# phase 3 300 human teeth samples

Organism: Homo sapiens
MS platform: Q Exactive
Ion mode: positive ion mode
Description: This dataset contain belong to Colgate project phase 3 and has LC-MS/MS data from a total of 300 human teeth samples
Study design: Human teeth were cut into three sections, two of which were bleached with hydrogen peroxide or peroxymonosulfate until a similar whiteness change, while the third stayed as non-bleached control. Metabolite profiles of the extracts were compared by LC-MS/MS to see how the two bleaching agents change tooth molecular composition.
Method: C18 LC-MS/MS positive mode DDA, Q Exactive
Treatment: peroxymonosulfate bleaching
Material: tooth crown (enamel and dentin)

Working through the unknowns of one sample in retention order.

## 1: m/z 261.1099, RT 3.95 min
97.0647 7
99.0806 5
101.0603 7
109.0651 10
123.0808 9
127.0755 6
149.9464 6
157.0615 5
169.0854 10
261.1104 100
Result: Ion C13H18NaO4+, likely [M+Na]+ of C13H18O4; structure open. This scan alone may not settle the call.
Annotated peaks: 261.1104: precursor; 169.0854: C9H13O3+ (loss of C4H5NaO); 127.0755: C7H11O2+; 109.0651: C7H9O+; 101.0603: C5H9O2+; 99.0806: C6H11O+; 97.0647: C6H9O+

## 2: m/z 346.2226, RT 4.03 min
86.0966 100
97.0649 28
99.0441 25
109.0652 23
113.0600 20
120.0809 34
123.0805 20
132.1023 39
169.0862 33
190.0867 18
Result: Ion C17H32NO6+, likely [M+H]+ of C17H31NO6; structure open.
Annotated peaks: 190.0867: C11H12NO2+; 169.0862: C9H13O3+; 132.1023: C6H14NO2+; 120.0809: C8H10N+; 113.0600: C6H9O2+; 109.0652: C7H9O+; 99.0441: C5H7O2+; 97.0649: C6H9O+; 86.0966: C5H12N+

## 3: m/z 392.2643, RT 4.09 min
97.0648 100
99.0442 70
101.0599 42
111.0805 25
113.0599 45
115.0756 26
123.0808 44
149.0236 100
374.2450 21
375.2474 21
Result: Ion C19H38NO7+, likely [M+NH4]+ of C19H34O7; structure open.
Annotated peaks: 149.0236: C8H5O3+; 115.0756: C6H11O2+; 113.0599: C6H9O2+; 111.0805: C7H11O+; 101.0599: C5H9O2+; 99.0442: C5H7O2+; 97.0648: C6H9O+

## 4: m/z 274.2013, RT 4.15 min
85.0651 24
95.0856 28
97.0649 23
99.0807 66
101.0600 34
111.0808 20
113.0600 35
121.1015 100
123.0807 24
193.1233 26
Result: Ion C14H28NO4+, likely [M+NH4]+ of C14H24O4; structure open.
Annotated peaks: 193.1233: C12H17O2+ (loss of C2H11NO2); 121.1015: C9H13+; 113.0600: C6H9O2+; 111.0808: C7H11O+; 101.0600: C5H9O2+; 99.0807: C6H11O+; 97.0649: C6H9O+; 95.0856: C7H11+; 85.0651: C5H9O+

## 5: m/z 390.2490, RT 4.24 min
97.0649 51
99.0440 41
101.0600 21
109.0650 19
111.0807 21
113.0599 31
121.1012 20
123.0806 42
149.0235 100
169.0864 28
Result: Ion formula probably C19H36NO7+.
Annotated peaks: 169.0864: C9H13O3+; 149.0235: C8H5O3+; 121.1012: C9H13+; 113.0599: C6H9O2+; 111.0807: C7H11O+; 109.0650: C7H9O+; 101.0600: C5H9O2+; 99.0440: C5H7O2+; 97.0649: C6H9O+

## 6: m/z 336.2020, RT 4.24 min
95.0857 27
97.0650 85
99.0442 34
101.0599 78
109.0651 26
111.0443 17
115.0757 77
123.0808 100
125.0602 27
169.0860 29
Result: Ion C15H30NO7+, likely [M+NH4]+ of C15H26O7; structure open.
Annotated peaks: 169.0860: C9H13O3+; 125.0602: C7H9O2+; 115.0757: C6H11O2+; 111.0443: C6H7O2+; 109.0651: C7H9O+; 101.0599: C5H9O2+; 99.0442: C5H7O2+; 97.0650: C6H9O+; 95.0857: C7H11+

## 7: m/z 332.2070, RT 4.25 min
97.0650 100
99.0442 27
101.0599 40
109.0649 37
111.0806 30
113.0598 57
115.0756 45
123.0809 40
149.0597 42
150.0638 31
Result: Ion C16H30NO6+, likely [M+NH4]+ of C16H26O6; structure open.
Annotated peaks: 149.0597: C9H9O2+; 115.0756: C6H11O2+; 113.0598: C6H9O2+; 111.0806: C7H11O+; 109.0649: C7H9O+; 101.0599: C5H9O2+; 99.0442: C5H7O2+; 97.0650: C6H9O+

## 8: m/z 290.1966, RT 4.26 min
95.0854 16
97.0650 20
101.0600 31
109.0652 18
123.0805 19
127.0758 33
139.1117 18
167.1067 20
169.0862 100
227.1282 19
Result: Ion C14H28NO5+, likely [M+NH4]+ of C14H24O5; structure open.
Annotated peaks: 227.1282: C12H19O4+ (loss of C2H9NO); 139.1117: C9H15O+; 127.0758: C7H11O2+; 109.0652: C7H9O+; 101.0600: C5H9O2+; 97.0650: C6H9O+; 95.0854: C7H11+
